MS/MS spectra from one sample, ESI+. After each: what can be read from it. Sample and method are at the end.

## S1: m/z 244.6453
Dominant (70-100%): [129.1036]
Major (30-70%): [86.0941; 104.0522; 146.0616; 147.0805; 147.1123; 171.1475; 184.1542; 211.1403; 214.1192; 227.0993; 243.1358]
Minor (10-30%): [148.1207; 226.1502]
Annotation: Not annotated. Observed at 1.1 min.

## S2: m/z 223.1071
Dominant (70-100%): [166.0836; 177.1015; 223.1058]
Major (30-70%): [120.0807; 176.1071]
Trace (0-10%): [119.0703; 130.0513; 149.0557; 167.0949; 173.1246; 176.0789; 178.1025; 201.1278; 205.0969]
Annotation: Mass differences fit CH2O2 to 177.1015. Likely Glycyl-phenylalanine, NCC(=O)NC(Cc1ccccc1)C(=O)O or a close isomer (C11H14N2O3, [M+H]+). Observed at 0.9 min.

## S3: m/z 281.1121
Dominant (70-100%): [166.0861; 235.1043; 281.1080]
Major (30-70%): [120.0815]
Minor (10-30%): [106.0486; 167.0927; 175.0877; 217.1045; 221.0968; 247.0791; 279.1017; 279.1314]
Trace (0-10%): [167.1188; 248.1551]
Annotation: Fragments with one fitting formula: 106.0486 C3H8NO3+. Observed at 1.3 min.

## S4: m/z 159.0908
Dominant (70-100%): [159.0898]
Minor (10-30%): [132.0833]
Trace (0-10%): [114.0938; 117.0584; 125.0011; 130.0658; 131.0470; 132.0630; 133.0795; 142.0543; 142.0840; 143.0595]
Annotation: Ion formula C10H11N2+; adduct and structure open. A better scan would help confirm this. Observed at 1.0 min.

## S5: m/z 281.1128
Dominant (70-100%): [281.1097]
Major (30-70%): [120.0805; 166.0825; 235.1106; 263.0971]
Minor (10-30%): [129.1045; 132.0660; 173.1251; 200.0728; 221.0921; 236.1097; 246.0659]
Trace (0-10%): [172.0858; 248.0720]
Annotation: Mass differences fit C2H4O2 to 221.0921. Ion formula C13H17N2O5+; adduct and structure open. Observed at 1.2 min.

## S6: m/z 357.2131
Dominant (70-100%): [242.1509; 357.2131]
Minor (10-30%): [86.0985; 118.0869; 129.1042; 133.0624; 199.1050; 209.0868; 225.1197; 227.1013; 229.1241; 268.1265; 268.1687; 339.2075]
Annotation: Fragments with one fitting formula: 118.0869 C5H12NO2+. Observed at 1.3 min.

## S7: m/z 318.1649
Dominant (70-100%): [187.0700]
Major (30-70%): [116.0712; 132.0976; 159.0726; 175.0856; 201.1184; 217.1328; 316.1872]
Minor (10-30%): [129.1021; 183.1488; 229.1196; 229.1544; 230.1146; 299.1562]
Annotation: Fragments with one fitting formula: 116.0712 C5H10NO2+. Observed at 1.2 min.

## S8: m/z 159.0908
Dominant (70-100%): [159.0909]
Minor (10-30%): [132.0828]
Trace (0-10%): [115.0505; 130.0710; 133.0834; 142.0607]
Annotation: Ion C10H11N2+, likely [M+H]+ of C10H10N2; structure open. Observed at 1.1 min.

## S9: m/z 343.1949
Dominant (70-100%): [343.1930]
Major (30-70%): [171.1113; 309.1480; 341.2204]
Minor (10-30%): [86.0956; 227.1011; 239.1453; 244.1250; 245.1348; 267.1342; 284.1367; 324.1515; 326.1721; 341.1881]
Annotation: Best ion formula, uncertain: C15H27N4O5+. A better scan would help confirm this. Observed at 1.2 min.

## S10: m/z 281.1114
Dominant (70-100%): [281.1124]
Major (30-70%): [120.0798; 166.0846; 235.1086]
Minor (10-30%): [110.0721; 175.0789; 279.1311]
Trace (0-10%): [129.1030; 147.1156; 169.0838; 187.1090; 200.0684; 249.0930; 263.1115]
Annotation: Mass differences fit CH2O2 to 235.1086. Tentatively Asp-Phe, NC(CC(=O)O)C(=O)NC(Cc1ccccc1)C(=O)O or a related isomer (C13H16N2O5, [M+H]+). Observed at 1.2 min.
Candidates for C13H16N2O5 [M+H]+, with the chance of each: Asp-Phe, NC(CC(=O)O)C(=O)NC(Cc1ccccc1)C(=O)O (0.58); H-phe-asp-oh, NC(Cc1ccccc1)C(=O)NC(CC(=O)O)C(=O)O (0.08); beta-aspartyl-phenylalanine, NC(CC(=O)NC(Cc1ccccc1)C(=O)O)C(=O)O (0.07); none of these (0.27)

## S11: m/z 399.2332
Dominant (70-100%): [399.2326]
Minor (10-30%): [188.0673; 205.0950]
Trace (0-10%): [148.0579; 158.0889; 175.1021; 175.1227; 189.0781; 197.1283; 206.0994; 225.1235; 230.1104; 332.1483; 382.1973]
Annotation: Unknown. Observed at 1.1 min.

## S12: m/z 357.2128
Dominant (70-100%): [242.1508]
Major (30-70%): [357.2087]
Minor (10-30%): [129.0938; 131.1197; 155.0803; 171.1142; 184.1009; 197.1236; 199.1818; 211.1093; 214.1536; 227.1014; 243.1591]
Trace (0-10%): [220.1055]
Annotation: Best ion formula, uncertain: C16H29N4O5+. Observed at 1.2 min.
Candidates for C16H28N4O5 [M+H]+, with the chance of each: Leu-Gln-Pro, CC(C)CC(N)C(=O)NC(CCC(N)=O)C(=O)N1CCCC1C(=O)O (0.38); Ile-Gln-Pro, CCC(C)C(N)C(=O)NC(CCC(N)=O)C(=O)N1CCCC1C(=O)O (0.09); none of these (0.53)

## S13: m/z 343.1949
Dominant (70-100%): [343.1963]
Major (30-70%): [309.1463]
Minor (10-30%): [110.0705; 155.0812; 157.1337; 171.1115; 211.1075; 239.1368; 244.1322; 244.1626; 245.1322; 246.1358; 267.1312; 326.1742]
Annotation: Best ion formula, uncertain: C15H27N4O5+. A better scan would help confirm this. Observed at 1.3 min.

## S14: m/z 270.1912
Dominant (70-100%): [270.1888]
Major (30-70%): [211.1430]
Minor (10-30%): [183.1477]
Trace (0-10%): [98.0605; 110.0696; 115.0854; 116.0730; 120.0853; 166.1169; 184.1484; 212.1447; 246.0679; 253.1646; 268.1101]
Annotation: Mass differences fit NH3 to 253.1646. Tentatively cyclo(L-Leu-Arg), CC(C)CC1NC(=O)C(CCCNC(=N)N)NC1=O or a related isomer (C12H23N5O2, [M+H]+). Likely class: Carboxylic acids and derivatives. Observed at 0.9 min.
Candidates for C12H23N5O2 [M+H]+, with the chance of each: cyclo(L-Leu-Arg), CC(C)CC1NC(=O)C(CCCNC(=N)N)NC1=O (0.36); CCC(C)C1NC(=O)C(CCCNC(=N)N)NC1=O (in silico) (0.08); none of these (0.56)

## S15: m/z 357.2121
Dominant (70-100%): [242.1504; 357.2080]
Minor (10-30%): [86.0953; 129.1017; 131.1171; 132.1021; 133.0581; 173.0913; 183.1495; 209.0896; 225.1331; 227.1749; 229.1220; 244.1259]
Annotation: Fragments with one fitting formula: 86.0953 C5H12N+. Formula candidates: C16H29N4O5+ 0.42. Observed at 1.2 min.

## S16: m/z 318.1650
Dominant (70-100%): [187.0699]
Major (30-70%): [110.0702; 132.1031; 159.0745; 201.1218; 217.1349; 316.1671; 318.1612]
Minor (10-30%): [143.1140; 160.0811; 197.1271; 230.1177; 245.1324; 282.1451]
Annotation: Mass differences fit 2 H2O to 282.1451. Observed at 1.2 min.

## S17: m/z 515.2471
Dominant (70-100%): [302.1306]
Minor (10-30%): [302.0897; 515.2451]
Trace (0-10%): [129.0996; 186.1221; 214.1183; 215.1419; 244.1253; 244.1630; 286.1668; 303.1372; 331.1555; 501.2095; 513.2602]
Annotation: Ion C21H35N6O9+, likely [M+H]+ of C21H34N6O9; structure open. Observed at 1.1 min.
Candidates for C21H34N6O9 [M+H]+, with the chance of each: CC(C)C(NC(=O)C(N)CC(N)=O)C(=O)N1CCCC1C(=O)NCC(=O)NC(CCC(=O)O)C(=O)O (in silico) (0.13); none of these (0.87)

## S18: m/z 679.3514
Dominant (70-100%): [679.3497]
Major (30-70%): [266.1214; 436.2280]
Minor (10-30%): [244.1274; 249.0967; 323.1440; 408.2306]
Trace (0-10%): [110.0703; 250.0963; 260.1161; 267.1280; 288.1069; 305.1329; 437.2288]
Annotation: Ion C29H47N10O9+, likely [M+H]+ of C29H46N10O9; structure open. Likely class: Polypeptides. A better scan would help confirm this. Observed at 1.1 min.
Candidates for C29H46N10O9 [M+H]+, with the chance of each: CC(C)CC(NC(=O)CNC(=O)C(CCC(N)=O)NC(=O)C(N)Cc1cnc[nH]1)C(=O)N1CCCC1C(=O)NC(CCC(N)=O)C(=O)O (0.12); CCC(C)C(NC(=O)CNC(=O)C(CCC(N)=O)NC(=O)C(N)Cc1cnc[nH]1)C(=O)N1CCCC1C(=O)NC(CCC(N)=O)C(=O)O (in silico) (0.03); none of these (0.85)

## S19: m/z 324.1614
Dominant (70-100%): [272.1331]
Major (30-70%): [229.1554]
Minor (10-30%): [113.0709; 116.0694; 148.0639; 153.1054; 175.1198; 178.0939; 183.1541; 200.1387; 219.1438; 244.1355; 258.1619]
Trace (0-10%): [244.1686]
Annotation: Fragments with one fitting formula: 116.0694 C5H10NO2+. Observed at 1.2 min.

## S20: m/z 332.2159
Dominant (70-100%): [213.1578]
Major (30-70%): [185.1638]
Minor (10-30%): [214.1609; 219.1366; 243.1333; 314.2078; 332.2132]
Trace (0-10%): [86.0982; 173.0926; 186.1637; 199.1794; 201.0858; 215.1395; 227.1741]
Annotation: Mass differences fit H2O to 314.2078. Best ion formula, uncertain: C15H30N3O5+. Observed at 0.9 min.
Candidates for C15H29N3O5 [M+H]+, with the chance of each: Leu-Val-Thr, CC(C)CC(N)C(=O)NC(C(=O)NC(C(=O)O)C(C)O)C(C)C (0.10); Ile-Val-Thr, CCC(C)C(N)C(=O)NC(C(=O)NC(C(=O)O)C(C)O)C(C)C (0.04); none of these (0.86)

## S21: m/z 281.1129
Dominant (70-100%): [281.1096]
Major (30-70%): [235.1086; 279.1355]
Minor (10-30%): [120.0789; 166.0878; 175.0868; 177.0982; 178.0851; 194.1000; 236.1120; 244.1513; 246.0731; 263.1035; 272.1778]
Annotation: Mass differences fit H2O to 263.1035, CH2O2 to 235.1086. Tentatively Asp-Phe, NC(CC(=O)O)C(=O)NC(Cc1ccccc1)C(=O)O or a related isomer (C13H16N2O5, [M+H]+). Observed at 1.2 min.

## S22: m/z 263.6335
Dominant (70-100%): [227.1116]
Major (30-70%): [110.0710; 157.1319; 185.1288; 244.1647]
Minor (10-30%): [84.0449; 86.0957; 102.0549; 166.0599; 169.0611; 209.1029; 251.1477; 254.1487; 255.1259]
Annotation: Not annotated. Observed at 0.8 min.

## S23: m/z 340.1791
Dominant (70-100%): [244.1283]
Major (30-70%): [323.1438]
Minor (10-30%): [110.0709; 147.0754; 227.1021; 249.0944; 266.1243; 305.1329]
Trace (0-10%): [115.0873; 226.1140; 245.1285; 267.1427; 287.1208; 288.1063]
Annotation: Best ion formula, uncertain: C18H22N5O2+. A better scan would help confirm this. Much of the strong signal is not assigned to this ion. Observed at 1.0 min.

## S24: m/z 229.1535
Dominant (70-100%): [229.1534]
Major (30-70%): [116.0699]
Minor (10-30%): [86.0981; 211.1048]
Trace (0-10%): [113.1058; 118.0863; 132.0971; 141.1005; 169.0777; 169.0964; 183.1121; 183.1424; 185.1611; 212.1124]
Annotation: Mass differences fit C2H6O to 183.1121. Best ion formula, uncertain: C11H21N2O3+. Likely class: Carboxylic acids and derivatives. Observed at 0.9 min.
Candidates for C11H20N2O3 [M+H]+, with the chance of each: H-Ile-Pro-OH, CCC(C)C(N)C(=O)N1CCCC1C(=O)O (0.13); Leucylproline, CC(C)CC(N)C(=O)N1CCCC1C(=O)O (0.11); none of these (0.76)

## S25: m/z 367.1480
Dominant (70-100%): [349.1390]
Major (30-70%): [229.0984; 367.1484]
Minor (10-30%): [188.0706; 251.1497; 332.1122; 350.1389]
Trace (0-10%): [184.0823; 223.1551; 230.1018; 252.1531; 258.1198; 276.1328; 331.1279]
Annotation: Mass differences fit H2O to 349.1390, H2O + NH3 to 332.1122. Ion C17H23N2O7+, likely [M+H]+ of C17H22N2O7; structure open. A better scan would help confirm this. Observed at 1.2 min.

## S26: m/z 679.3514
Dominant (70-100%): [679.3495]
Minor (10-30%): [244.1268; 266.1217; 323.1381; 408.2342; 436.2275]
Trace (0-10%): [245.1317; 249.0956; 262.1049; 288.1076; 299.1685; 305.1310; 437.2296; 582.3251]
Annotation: Best ion formula, uncertain: C29H47N10O9+. Observed at 1.1 min.
Candidates for C29H46N10O9 [M+H]+, with the chance of each: CC(C)CC(NC(=O)CNC(=O)C(CCC(N)=O)NC(=O)C(N)Cc1cnc[nH]1)C(=O)N1CCCC1C(=O)NC(CCC(N)=O)C(=O)O (0.38); none of these (0.62)

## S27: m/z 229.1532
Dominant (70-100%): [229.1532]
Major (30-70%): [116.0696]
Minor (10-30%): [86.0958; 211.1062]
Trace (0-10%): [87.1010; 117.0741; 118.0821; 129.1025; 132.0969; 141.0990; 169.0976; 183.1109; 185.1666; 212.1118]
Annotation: Mass differences fit C2H6O to 183.1109. Best ion formula, uncertain: C11H21N2O3+. Likely class: Carboxylic acids and derivatives. Observed at 0.9 min.
Candidates for C11H20N2O3 [M+H]+, with the chance of each: H-Ile-Pro-OH, CCC(C)C(N)C(=O)N1CCCC1C(=O)O (0.06); Leucylproline, CC(C)CC(N)C(=O)N1CCCC1C(=O)O (0.06); none of these (0.88)

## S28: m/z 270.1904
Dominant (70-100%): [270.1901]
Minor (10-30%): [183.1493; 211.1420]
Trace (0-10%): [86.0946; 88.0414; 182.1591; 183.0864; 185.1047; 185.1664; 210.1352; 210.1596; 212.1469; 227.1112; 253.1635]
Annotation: Mass differences fit NH3 to 253.1635. Tentatively cyclo(L-Leu-Arg), CC(C)CC1NC(=O)C(CCCNC(=N)N)NC1=O or a related isomer (C12H23N5O2, [M+H]+). Likely class: Carboxylic acids and derivatives. Observed at 0.9 min.
Candidates for C12H23N5O2 [M+H]+, with the chance of each: cyclo(L-Leu-Arg), CC(C)CC1NC(=O)C(CCCNC(=N)N)NC1=O (0.36); CCC(C)C1NC(=O)C(CCCNC(=N)N)NC1=O (in silico) (0.08); none of these (0.56)

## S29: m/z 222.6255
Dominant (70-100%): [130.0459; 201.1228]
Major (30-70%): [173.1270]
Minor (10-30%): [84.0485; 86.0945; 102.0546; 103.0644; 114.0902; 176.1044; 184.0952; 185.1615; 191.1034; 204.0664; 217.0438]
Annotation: Unknown. Observed at 1.2 min.

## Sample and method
Organism: Staphylococcus warneri
Acquired on: maXis
This injection: extract: methanol; setting: healthy human skin isolate; material: bacterial culture supernatant extract; medium: Tryptic Soy Broth
Data set: Staphylococcus healthy skin isolates
